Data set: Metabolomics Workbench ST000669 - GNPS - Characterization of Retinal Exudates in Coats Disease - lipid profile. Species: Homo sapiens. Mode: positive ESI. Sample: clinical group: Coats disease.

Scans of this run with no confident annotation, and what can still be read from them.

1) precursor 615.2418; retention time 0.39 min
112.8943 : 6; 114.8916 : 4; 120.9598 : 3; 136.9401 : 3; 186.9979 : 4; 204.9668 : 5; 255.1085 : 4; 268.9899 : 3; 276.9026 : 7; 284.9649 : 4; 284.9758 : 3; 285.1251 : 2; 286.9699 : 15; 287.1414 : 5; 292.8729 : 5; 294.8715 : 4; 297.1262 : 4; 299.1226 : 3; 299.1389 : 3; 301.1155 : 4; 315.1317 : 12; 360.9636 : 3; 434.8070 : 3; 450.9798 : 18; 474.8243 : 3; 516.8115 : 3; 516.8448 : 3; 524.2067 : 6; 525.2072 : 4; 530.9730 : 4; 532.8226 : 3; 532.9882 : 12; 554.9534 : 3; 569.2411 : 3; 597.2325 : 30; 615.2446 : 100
Ion C33H35N4O8+, likely [M+H]+ of C33H34N4O8; structure open.

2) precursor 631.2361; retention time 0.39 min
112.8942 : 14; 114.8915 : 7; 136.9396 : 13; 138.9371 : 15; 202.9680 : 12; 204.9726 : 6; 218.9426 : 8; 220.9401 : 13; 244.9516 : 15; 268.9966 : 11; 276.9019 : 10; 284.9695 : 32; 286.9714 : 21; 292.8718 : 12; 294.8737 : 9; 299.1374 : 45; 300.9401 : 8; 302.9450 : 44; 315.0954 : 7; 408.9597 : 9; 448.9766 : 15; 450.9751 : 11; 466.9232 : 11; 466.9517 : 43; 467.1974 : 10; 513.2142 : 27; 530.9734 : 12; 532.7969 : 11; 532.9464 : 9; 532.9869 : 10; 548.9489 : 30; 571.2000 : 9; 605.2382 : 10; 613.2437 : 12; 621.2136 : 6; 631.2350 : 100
The ion is C33H35N4O9+. This scan alone may not settle the call. Much of the strong signal is not assigned to this ion.

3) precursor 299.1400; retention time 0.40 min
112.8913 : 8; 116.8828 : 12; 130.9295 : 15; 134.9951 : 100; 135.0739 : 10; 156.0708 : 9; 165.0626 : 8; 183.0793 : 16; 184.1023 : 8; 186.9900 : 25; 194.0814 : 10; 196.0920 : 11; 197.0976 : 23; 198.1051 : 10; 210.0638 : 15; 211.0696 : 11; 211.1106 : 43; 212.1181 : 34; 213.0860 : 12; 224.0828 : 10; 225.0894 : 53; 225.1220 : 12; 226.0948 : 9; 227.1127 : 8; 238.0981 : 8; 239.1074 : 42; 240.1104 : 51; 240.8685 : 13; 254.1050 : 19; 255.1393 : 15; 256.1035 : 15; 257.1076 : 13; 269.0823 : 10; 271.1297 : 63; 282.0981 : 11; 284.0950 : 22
Ion formula probably C17H19N2O3+. This scan alone may not settle the call.

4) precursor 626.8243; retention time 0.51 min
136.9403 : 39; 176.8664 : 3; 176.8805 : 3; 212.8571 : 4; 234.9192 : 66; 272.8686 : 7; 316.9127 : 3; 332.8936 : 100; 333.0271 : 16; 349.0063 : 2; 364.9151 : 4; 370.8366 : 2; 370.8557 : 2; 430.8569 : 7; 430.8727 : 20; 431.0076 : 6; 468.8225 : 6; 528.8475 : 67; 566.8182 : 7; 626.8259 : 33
Likely inorganic or metal-containing ion.

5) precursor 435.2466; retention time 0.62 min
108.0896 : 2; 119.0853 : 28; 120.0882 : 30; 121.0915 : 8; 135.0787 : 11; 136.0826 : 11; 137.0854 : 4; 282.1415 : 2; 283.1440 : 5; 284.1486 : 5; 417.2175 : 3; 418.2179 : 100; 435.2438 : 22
Small ions: 119.0853 C9H11+.

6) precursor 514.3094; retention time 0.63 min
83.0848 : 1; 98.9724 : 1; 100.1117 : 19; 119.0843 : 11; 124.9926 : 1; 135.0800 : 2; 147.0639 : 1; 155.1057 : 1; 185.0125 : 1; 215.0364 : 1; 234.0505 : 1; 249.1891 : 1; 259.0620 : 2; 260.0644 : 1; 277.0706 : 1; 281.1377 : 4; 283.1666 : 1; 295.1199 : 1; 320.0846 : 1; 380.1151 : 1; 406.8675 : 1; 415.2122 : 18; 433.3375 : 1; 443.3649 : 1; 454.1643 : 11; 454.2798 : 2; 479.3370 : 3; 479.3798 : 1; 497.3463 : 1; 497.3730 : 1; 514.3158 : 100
Small ions: 100.1117 C6H14N+, 83.0848 C6H11+.

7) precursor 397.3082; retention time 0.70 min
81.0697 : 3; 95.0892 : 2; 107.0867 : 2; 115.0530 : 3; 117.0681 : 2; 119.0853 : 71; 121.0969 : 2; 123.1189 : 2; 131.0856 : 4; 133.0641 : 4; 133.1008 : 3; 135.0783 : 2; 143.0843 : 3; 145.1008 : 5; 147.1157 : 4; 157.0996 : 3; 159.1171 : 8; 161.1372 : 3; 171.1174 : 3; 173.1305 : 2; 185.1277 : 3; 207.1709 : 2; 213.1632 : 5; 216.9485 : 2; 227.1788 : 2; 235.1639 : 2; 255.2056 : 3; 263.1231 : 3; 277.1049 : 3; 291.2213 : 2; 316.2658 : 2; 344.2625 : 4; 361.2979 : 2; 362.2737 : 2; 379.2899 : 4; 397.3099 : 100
Ranked ion formulas (unconfirmed): C27H41O2+, score 0.74. If C27H41O2+: fragments: 159.1171 C12H15+, 145.1008 C11H13+, 119.0853 C9H11+.

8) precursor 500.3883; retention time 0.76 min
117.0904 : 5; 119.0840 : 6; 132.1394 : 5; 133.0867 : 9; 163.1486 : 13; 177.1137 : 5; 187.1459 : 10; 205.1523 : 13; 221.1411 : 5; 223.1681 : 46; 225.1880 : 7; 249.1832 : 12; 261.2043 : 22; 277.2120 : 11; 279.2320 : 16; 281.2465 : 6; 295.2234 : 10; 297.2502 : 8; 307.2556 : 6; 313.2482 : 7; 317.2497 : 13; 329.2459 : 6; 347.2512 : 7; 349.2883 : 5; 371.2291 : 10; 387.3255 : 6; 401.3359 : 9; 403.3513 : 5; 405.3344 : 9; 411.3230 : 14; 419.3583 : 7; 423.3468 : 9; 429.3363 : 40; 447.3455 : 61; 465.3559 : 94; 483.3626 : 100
Mass differences fit NH3 to 483.3626. Small ions: 163.1486 C12H19+.

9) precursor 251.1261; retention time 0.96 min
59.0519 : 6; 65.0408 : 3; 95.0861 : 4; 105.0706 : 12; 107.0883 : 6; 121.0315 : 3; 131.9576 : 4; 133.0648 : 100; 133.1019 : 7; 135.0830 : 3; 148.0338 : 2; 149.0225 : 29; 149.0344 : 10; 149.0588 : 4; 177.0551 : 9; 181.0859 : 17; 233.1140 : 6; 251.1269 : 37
Assigned ions: 149.0225 C8H5O3+, 133.0648 C9H9O+. Ion C14H19O4+, likely [M+H]+ of C14H18O4; structure open. Class: Benzene and substituted derivatives.

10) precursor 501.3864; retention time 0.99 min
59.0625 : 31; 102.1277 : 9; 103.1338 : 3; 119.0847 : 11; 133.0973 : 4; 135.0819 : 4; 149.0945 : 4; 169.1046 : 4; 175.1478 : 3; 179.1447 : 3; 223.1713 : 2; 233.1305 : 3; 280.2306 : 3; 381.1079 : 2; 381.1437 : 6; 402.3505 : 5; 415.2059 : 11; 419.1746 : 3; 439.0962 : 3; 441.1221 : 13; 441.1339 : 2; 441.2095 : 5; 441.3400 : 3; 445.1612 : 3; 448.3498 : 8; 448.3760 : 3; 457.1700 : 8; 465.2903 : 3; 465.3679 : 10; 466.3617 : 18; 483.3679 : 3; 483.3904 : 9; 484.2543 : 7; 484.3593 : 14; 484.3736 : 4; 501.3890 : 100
Mass differences fit NH3 to 484.3593, 2 H2O to 465.3679. Small ions: 119.0847 C9H11+, 102.1277 C6H16N+.

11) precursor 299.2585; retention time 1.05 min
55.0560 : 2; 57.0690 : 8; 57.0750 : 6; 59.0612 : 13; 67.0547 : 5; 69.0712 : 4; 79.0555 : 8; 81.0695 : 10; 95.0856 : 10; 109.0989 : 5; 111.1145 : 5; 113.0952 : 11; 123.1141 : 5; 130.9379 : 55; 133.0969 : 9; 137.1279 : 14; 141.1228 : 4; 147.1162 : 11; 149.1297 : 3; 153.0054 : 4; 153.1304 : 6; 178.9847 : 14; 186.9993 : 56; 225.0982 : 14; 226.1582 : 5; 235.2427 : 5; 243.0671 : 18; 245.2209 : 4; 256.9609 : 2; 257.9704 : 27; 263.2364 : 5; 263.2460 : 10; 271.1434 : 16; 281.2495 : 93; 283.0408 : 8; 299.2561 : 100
The ion is C18H35O3+. This scan alone may not settle the call.

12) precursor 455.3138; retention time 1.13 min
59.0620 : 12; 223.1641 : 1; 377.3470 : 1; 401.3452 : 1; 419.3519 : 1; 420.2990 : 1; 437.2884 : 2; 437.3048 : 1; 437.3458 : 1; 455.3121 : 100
Ion formula probably C27H44NaO4+. Another ion of the same compound would help confirm this.

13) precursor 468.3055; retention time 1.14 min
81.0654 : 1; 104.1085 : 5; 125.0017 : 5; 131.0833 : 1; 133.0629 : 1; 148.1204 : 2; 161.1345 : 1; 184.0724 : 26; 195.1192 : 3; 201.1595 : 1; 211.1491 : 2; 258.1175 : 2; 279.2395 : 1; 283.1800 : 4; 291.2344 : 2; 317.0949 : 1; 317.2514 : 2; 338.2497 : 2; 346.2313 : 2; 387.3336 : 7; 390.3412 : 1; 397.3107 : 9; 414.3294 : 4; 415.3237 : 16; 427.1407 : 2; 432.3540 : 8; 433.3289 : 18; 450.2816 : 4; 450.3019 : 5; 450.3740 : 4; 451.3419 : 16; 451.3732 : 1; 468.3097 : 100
Peaks explained: 211.1491 C16H19+, 184.0724 C5H15NO4P+. Ion formula probably C22H47NO7P+.

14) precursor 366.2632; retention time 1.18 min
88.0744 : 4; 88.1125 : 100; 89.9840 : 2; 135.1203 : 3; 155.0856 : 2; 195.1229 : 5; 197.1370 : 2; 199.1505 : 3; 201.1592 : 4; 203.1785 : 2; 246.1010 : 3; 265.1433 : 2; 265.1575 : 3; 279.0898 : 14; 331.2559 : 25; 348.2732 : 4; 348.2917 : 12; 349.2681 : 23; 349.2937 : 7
Ion formula probably C21H36NO4+. This scan alone may not settle the call.

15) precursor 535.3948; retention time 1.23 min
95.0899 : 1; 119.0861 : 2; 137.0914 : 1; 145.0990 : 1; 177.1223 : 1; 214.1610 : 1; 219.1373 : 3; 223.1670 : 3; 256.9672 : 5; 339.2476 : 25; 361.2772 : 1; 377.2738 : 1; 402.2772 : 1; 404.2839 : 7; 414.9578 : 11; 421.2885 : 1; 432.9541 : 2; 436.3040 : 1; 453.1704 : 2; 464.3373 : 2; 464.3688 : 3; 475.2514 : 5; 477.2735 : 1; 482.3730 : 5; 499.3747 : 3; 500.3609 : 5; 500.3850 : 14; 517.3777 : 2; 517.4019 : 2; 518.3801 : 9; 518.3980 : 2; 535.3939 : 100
Ion formula probably C30H56NaO6+. Another ion of the same compound would help confirm this.

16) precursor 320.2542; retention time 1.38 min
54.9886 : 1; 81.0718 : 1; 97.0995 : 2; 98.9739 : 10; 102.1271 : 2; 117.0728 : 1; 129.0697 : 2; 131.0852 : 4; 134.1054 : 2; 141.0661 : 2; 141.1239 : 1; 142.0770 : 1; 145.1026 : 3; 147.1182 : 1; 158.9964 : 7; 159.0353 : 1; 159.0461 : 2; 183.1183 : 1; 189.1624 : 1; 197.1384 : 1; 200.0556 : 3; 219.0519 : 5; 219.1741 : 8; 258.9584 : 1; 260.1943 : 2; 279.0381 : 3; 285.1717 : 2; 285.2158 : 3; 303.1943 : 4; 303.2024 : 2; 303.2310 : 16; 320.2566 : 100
Small ions: 102.1271 C6H16N+.
